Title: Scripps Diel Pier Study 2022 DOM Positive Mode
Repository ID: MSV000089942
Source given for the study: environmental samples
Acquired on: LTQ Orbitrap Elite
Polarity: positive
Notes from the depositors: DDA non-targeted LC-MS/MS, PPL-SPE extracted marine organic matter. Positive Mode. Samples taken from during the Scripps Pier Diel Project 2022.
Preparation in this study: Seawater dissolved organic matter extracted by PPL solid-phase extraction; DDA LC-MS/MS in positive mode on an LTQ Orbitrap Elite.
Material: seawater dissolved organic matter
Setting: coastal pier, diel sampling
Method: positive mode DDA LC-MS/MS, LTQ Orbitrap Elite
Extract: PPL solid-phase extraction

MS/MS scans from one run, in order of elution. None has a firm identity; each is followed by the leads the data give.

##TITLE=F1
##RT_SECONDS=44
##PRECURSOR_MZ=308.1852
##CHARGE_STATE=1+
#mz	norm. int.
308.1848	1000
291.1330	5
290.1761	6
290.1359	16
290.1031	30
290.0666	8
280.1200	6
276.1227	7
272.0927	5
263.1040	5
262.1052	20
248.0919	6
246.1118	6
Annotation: Tentative composition C17H26NO4+. This scan alone may not settle the call.

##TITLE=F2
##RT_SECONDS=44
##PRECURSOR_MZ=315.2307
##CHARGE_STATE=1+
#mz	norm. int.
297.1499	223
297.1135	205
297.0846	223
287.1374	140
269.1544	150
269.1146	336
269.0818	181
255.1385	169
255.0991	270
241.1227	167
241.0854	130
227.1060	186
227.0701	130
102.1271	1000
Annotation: Fragments with one fitting formula: 102.1271 C6H16N+. No formula scored well. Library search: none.

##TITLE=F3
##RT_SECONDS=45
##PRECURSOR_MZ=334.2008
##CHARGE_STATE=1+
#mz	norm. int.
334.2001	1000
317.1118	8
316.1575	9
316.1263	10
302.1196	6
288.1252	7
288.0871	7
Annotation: Ion formula C19H28NO4+; adduct and structure open. This scan alone may not settle the call.

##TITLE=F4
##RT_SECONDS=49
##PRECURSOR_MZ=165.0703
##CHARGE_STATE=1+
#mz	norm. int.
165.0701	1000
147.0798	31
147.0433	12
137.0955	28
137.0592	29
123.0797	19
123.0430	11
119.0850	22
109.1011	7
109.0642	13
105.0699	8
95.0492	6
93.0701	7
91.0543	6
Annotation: No formula scored well. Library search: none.

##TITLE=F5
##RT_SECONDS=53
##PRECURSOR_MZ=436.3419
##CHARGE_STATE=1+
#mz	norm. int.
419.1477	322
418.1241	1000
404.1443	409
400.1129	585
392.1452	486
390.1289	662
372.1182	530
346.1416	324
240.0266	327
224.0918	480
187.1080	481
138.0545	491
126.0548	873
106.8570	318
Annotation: Tentative composition C26H46NO4+.

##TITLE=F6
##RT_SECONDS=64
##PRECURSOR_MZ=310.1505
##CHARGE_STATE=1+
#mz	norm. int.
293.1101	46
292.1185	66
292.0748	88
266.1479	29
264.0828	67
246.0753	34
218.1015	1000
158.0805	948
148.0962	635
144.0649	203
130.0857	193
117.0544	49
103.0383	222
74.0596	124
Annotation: C12H24NO8+; most likely C12H23NO8 as [M+H]+. No structure assigned. Confidence 0.89.
Ranked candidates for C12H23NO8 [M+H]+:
  0.07 COC1OC(CC2(CO)NCC(O)C2O)C(O)C(O)C1O
  0.05 COC1OC(CN2CC(O)C(O)C2CO)C(O)C(O)C1O
  0.88 something else
Fragment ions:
  m/z 74.0596 C3H8NO+
  m/z 103.0383 C4H7O3+
  m/z 117.0544 C5H9O3+
  m/z 130.0857 C6H12NO2+
  m/z 144.0649 C6H10NO3+
  m/z 148.0962 C6H14NO3+
  m/z 158.0805 C7H12NO3+
  m/z 218.1015 C9H16NO5+ (loss of C3H8O3)

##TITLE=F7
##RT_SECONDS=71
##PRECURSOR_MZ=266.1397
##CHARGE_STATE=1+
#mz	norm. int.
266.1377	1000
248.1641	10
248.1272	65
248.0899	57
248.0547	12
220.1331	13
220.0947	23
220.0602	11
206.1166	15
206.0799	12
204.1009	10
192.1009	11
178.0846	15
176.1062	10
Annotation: Precursor loses H2O to 248.1272, CH2O2 to 220.1331. No formula scored well. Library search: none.

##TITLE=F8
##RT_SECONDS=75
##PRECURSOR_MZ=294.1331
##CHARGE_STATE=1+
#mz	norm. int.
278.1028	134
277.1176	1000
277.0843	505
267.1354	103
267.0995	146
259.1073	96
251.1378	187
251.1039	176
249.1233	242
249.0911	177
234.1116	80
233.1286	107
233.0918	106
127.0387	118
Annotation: Fragments with one fitting formula: 127.0387 C6H7O3+. No formula scored well. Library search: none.

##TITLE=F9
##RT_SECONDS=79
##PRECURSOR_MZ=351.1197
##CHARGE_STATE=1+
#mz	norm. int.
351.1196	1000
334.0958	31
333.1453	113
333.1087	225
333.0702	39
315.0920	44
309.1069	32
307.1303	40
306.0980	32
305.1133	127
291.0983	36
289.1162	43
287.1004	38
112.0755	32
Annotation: Precursor loses H2O to 333.1087, CH3NO to 306.0980, CH2O2 to 305.1133, C2H4O2 to 291.0983. Fragments with one fitting formula: 112.0755 C6H10NO+. No formula scored well. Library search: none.

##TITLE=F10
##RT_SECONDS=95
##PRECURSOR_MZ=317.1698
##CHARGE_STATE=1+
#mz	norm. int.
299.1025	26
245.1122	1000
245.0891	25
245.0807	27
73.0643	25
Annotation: C14H25N2O6+; most likely C14H24N2O6 as [M+H]+. No structure assigned. Likely class: Carboxylic acids and derivatives. Confidence 0.71.
Fragment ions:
  m/z 245.1122 C10H17N2O5+ (loss of C4H8O)

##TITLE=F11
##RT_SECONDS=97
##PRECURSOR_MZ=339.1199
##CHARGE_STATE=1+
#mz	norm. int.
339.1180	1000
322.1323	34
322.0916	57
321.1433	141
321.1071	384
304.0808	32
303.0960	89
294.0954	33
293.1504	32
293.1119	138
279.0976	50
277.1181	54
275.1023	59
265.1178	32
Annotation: Precursor loses NH3 to 322.0916, C2H4O2 to 279.0976, CH2O2 + H2O to 275.1023. No formula scored well. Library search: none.

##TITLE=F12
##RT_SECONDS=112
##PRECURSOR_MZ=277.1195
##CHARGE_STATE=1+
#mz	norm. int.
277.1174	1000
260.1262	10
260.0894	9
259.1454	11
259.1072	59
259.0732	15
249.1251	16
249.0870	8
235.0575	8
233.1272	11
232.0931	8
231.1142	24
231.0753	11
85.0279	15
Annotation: Reads as calcium adduct ion (CaC11H22N2O2Na+). Confidence 0.65.

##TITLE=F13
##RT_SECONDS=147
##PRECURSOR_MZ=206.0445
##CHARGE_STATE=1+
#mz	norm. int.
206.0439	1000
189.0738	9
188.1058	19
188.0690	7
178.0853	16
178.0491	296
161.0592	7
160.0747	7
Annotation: Tentative composition C10H8NO4+. This spectrum alone may not be enough to confirm it. Confidence 0.79.
Ranked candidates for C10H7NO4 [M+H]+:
  0.42 xanthurenic acid, O=C(O)c1cc(O)c2cccc(O)c2n1
  0.03 6-hydroxykynurenic acid, O=C(O)c1cc(=O)c2cc(O)ccc2[nH]1
  0.55 something else
Fragment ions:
  m/z 178.0491 C9H8NO3+ (loss of CO)
  m/z 206.0439 precursor

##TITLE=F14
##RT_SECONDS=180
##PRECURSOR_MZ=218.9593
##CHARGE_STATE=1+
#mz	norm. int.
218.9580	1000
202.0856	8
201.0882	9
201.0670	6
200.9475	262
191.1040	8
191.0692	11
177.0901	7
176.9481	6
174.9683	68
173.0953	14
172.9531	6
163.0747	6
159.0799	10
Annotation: Precursor loses H2O to 200.9475, CO2 to 174.9683. No formula scored well. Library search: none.

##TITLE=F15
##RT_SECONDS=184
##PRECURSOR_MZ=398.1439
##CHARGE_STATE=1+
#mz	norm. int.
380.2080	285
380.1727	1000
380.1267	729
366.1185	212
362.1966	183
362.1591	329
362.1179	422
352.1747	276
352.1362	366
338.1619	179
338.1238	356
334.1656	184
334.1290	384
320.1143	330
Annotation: Tentative composition C18H24NO9+.

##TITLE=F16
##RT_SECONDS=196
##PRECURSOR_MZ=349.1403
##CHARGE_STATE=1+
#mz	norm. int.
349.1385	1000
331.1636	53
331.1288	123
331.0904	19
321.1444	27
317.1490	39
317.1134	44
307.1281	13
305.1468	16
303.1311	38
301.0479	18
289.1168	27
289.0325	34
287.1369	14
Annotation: Precursor loses H2O to 331.1288, CO to 321.1444, CH4O to 317.1134, C2H2O to 307.1281. No formula scored well. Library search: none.

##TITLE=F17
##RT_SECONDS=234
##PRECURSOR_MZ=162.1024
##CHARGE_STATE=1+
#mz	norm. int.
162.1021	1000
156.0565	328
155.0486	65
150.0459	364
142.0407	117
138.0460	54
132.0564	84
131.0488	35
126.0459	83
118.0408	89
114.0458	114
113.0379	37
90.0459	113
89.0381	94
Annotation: Fragments with one fitting formula: 89.0381 C7H5+. No formula scored well. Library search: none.

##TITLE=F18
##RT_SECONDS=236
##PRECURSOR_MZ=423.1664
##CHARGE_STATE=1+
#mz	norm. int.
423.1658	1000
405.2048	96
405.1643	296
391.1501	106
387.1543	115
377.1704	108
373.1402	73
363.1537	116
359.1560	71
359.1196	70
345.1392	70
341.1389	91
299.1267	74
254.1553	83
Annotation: No formula scored well. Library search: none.

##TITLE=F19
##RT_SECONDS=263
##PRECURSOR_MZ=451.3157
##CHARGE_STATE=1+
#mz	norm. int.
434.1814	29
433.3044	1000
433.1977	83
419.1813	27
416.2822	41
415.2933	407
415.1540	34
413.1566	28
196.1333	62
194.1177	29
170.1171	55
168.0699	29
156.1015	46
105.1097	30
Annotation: Precursor loses H2O to 433.3044, 2 H2O to 415.2933. Formula candidates: C25H43N2O5+, score 0.97. If right, neutral C25H42N2O5, [M+H]+. Assuming C25H43N2O5+: peaks explained: 433.3044 C25H41N2O4+, 415.2933 C25H39N2O3+, 170.1171 C9H16NO2+, 156.1015 C8H14NO2+. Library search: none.

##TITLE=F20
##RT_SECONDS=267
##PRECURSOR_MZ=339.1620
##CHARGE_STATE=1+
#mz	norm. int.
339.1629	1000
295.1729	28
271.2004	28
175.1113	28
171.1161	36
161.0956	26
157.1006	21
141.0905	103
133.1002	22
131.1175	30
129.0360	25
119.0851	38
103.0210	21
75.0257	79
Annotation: Formula candidates: C18H27O4S+, score 0.87. If right, neutral C18H26O4S, [M+H]+. Assuming C18H27O4S+: fragments: 175.1113 C12H15O+, 171.1161 C13H15+, 161.0956 C11H13O+, 157.1006 C12H13+, 141.0905 C8H13O2+, 133.1002 C10H13+, 129.0360 C6H9OS+, 119.0851 C9H11+, 103.0210 C4H7OS+, 75.0257 C3H7S+. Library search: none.

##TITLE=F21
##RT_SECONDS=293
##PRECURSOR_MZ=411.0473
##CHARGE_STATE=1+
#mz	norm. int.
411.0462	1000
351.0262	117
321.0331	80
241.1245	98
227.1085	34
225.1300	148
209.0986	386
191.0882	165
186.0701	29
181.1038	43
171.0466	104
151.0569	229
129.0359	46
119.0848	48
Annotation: Precursor loses C2H4O2 to 351.0262. Fragments with one fitting formula: 119.0848 C9H11+. Formula candidates: C16H20BrN4O2S+, score 0.11. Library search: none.

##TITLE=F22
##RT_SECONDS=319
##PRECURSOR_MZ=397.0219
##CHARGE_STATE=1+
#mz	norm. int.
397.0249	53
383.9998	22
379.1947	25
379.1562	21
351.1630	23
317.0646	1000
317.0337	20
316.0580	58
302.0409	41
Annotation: Precursor loses SO3 to 317.0646. Formula candidates: C16H13O10S+, score 0.20. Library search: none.

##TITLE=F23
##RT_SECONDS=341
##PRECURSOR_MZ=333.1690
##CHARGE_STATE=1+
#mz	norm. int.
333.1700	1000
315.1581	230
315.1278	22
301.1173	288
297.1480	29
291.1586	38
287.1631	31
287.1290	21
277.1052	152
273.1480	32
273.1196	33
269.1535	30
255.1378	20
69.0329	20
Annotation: C19H25O5+; most likely C19H24O5 as [M+H]+. No structure assigned. Confidence 0.80.
Fragment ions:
  m/z 69.0329 C4H5O+
  m/z 273.1480 C17H21O3+ (loss of C2H4O2)
  m/z 277.1052 C15H17O5+ (loss of C4H8)
  m/z 287.1631 C18H23O3+ (loss of CH2O2)
  m/z 291.1586 C17H23O4+ (loss of C2H2O)
  m/z 297.1480 C19H21O3+ (loss of 2 H2O)
  m/z 315.1581 C19H23O4+ (loss of H2O)
  m/z 333.1700 precursor

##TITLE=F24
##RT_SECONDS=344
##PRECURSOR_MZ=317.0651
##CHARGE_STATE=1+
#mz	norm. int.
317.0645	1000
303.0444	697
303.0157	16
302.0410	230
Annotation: Ion formula C16H13O7+; adduct and structure open.

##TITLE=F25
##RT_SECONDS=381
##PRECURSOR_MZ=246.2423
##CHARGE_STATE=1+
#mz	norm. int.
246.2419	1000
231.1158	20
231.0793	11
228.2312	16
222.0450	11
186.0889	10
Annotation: C14H32NO2+; most likely C14H31NO2 as [M+H]+. No structure assigned.

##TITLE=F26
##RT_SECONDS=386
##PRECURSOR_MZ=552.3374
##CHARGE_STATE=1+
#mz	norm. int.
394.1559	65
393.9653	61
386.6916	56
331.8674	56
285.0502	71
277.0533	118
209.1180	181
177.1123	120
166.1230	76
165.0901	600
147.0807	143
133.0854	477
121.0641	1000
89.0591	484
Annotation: Likely OCCOCCOCCOCCOCCOCCOCCOCCOCCOCCOc1ccccc1 (C26H46O11, [M+NH4]+). Likely class: Phenol ethers. Confidence 0.71.
Ranked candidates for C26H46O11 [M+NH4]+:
  0.71 OCCOCCOCCOCCOCCOCCOCCOCCOCCOCCOc1ccccc1
  0.29 something else
Fragment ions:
  m/z 89.0591 C4H9O2+ from *CCOCCO
  m/z 121.0641 C8H9O+ from *CCOc1ccccc1
  m/z 133.0854 C6H13O3+ from *CCOCCOCCO
  m/z 147.0807 C10H11O+
  m/z 165.0901 C10H13O2+ from *CCOCCOc1ccccc1
  m/z 209.1180 C15H15N+•
  m/z 277.0533 C10H13O9+

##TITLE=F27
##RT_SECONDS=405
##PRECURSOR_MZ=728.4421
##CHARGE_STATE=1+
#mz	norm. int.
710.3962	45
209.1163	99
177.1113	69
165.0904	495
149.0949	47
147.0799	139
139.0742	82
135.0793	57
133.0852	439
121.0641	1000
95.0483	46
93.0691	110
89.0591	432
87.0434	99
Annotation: Tentatively OCCOCCOCCOCCOCCOCCOCCOCCOCCOCCOCCOCCOCCOCCOc1ccccc1 (C34H62O15, [M+NH4]+). Likely class: Phenol ethers. Confidence 0.62.
Ranked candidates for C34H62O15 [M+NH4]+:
  0.62 OCCOCCOCCOCCOCCOCCOCCOCCOCCOCCOCCOCCOCCOCCOc1ccccc1
  0.38 something else
Fragment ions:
  m/z 87.0434 C4H7O2+
  m/z 89.0591 C4H9O2+
  m/z 93.0691 C7H9+
  m/z 95.0483 C6H7O+
  m/z 121.0641 C8H9O+
  m/z 133.0852 C6H13O3+
  m/z 135.0793 C9H11O+
  m/z 139.0742 C8H11O2+
  m/z 147.0799 C10H11O+
  m/z 149.0949 C10H13O+
  m/z 165.0904 C10H13O2+
  m/z 177.1113 C8H17O4+
  m/z 209.1163 C12H17O3+

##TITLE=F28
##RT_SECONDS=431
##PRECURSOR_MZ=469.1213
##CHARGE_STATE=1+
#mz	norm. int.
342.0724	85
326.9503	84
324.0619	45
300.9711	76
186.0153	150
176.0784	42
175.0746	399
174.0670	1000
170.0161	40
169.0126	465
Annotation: Formula candidates: C16H26N2O12P+, score 0.54. If right, neutral C16H25N2O12P, [M+H]+. Assuming C16H26N2O12P+: assigned ions: 342.0724 C14H17NO7P+, 324.0619 C14H15NO6P+, 186.0153 C3H9NO6P+, 175.0746 C11H11O2+, 169.0126 C7H5O5+. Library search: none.

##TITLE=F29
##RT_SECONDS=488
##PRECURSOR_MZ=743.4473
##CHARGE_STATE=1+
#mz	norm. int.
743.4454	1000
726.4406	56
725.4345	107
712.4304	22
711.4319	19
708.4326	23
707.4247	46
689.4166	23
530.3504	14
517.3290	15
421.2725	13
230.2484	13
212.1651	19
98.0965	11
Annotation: Precursor loses H2O to 725.4345, 2 H2O to 707.4247. Formula candidates: C41H63N2O10+, score 0.57. If right, neutral C41H62N2O10, [M+H]+. Assuming C41H63N2O10+: fragments: 725.4345 C41H61N2O9+, 707.4247 C41H59N2O8+, 517.3290 C34H45O4+, 421.2725 C28H37O3+, 98.0965 C6H12N+. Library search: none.
